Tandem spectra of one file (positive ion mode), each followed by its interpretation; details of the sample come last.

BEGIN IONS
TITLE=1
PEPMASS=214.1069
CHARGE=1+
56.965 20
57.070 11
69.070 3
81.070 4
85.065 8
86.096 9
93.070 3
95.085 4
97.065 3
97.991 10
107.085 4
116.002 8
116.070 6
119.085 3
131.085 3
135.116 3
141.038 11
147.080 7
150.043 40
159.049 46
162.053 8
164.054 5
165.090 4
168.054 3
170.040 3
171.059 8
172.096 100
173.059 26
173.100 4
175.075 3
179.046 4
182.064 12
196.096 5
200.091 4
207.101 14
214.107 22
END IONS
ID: C10H16NO4+; most likely C10H15NO4 as [M+H]+. No structure assigned. Much of the strong signal is not assigned to this ion. Retention time: 223 s.

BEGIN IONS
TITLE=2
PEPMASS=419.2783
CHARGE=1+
81.070 65 C6H9+
83.049 27 C5H7O+
93.070 60 C7H9+
95.049 38 C6H7O+
95.085 71 C7H11+
105.070 32 C8H9+
107.085 52 C8H11+
109.064 33 C7H9O+
109.101 35 C8H13+
111.080 32 C7H11O+
119.085 42 C9H11+
121.101 50
123.080 24 C8H11O+
133.101 48 C10H13+
135.080 23 C9H11O+
135.116 25 C10H15+
137.096 30 C9H13O+
145.101 36 C11H13+
147.117 28 C11H15+
149.096 30 C10H13O+
151.075 25 C9H11O2+
151.111 34 C10H15O+
159.117 43 C12H15+
161.096 27 C11H13O+
161.132 24 C12H17+
163.111 24 C11H15O+
171.116 27 C13H15+
173.132 27 C13H17+
177.090 37 C11H13O2+
189.127 27 C13H17O+
213.127 23 C15H17O+
217.122 22 C14H17O2+
365.247 34 C25H33O2+ (3 H2O lost)
383.257 90 C25H35O3+ (2 H2O lost)
401.269 100
419.278 47 C25H39O5+ (precursor)
END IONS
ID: C25H39O5+; most likely C25H38O5 as [M+H]+. No structure assigned. (p = 0.86). Retention time: 229 s.

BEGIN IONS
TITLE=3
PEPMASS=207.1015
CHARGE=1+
55.018 12 C3H3O+
55.054 14 C4H7+
73.028 8 C3H5O2+
79.054 5 C6H7+
81.070 5 C6H9+
83.085 9 C6H11+
84.959 28
91.054 5 C7H7+
93.070 5 C7H9+
97.101 23
102.970 7
105.070 8 C8H9+
107.085 8 C8H11+
119.085 11 C9H11+ (C3H4O3 lost)
120.081 7
123.080 10 C8H11O+ (C4H4O2 lost)
125.096 100 C8H13O+ (C4H2O2 lost)
126.099 5
132.080 10
133.101 7 C10H13+ (C2H2O3 lost)
137.096 16 C9H13O+ (C3H2O2 lost)
143.106 21
143.996 15
147.080 20 C10H11O+ (C2H4O2 lost)
147.116 8
149.096 8 C10H13O+ (C2H2O2 lost)
161.096 11 C11H13O+ (CH2O2 lost)
161.132 7
162.091 5
164.106 8
165.091 72 C10H13O2+ (C2H2O lost)
175.075 7 C11H11O2+ (CH4O lost)
179.106 12 C11H15O2+ (CO lost)
189.092 13
189.126 6
207.101 38 C12H15O3+ (precursor)
END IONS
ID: Ion formula probably C12H15O3+. A better scan would help confirm this. (p = 0.68). Retention time: 211 s.

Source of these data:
Organism: Alternaria
MS platform: Q Exactive
Study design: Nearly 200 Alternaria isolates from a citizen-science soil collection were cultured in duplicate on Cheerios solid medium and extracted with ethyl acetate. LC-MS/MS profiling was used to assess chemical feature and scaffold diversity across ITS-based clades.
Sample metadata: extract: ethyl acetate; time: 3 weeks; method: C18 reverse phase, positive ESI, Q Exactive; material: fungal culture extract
Dataset: Chemical and Genetic Fungal Diversity
